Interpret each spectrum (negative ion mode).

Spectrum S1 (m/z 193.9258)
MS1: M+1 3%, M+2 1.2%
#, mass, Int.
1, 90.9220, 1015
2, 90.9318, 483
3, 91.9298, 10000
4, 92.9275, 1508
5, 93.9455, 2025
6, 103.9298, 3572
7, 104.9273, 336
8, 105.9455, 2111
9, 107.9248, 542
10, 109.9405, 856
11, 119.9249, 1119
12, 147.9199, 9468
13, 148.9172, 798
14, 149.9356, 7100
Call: Likely inorganic or metal-containing ion. Estimated probability 0.80. RT 118 s. CE 21.5.

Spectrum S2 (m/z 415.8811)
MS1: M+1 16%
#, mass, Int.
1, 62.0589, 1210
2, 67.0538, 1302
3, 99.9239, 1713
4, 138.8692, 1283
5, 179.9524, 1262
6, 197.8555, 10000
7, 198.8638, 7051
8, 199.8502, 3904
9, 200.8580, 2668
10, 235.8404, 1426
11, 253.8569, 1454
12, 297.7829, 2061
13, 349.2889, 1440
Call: Likely inorganic or metal-containing ion. Estimated probability 0.80. RT 116 s. CE 21.5.

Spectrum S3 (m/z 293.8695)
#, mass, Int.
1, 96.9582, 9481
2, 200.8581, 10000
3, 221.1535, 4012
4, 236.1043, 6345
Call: Likely inorganic or metal-containing ion. This scan alone may not settle the call. Estimated probability 0.78. The spectrum may be mixed. RT 117 s. CE 21.5.

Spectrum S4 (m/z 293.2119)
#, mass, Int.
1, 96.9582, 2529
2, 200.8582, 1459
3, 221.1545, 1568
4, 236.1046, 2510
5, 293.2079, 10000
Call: Composition C18H29O3-; not identified further. This scan alone may not settle the call. The spectrum may be mixed. RT 117 s. CE 21.5.

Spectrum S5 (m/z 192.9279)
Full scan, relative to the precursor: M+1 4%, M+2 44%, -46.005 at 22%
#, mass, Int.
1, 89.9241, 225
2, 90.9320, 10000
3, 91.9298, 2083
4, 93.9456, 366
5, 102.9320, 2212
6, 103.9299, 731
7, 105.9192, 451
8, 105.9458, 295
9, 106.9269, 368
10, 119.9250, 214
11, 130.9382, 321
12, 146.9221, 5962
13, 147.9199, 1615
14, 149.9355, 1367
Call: Likely inorganic or metal-containing ion. Estimated probability 0.80. RT 118 s. CE 21.5.

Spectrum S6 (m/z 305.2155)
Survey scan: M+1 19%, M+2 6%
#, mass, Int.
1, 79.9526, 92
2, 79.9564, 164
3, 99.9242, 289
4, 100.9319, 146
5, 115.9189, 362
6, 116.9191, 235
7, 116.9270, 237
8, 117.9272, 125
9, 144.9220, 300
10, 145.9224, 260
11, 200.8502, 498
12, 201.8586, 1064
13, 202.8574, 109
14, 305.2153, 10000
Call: Tentative composition C16H33O3S-. RT 116 s. CE 21.5.

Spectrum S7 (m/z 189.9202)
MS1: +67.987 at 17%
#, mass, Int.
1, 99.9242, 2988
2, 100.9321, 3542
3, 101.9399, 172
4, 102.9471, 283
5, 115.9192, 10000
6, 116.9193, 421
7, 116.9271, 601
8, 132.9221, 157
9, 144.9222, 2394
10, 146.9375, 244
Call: Likely inorganic or metal-containing ion. Estimated probability 0.80. RT 118 s. CE 21.5.

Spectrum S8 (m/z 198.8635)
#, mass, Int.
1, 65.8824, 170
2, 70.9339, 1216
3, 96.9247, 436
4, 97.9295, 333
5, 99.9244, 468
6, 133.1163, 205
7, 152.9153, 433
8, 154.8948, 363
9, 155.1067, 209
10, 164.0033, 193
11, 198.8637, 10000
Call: Likely inorganic or metal-containing ion. Estimated probability 0.80. RT 116 s. CE 21.5.

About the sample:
Species: Solanum lycopersicum
Instrument: Thermo Q Exactive Plus Orbitrap
Study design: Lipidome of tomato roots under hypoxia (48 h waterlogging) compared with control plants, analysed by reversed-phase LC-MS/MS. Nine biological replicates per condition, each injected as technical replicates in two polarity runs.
Strain: Moneymaker
Treatment: hypoxia (48 h waterlogging)
Extract: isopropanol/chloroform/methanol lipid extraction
Material: roots
Method: C30 reversed phase, negative mode
Data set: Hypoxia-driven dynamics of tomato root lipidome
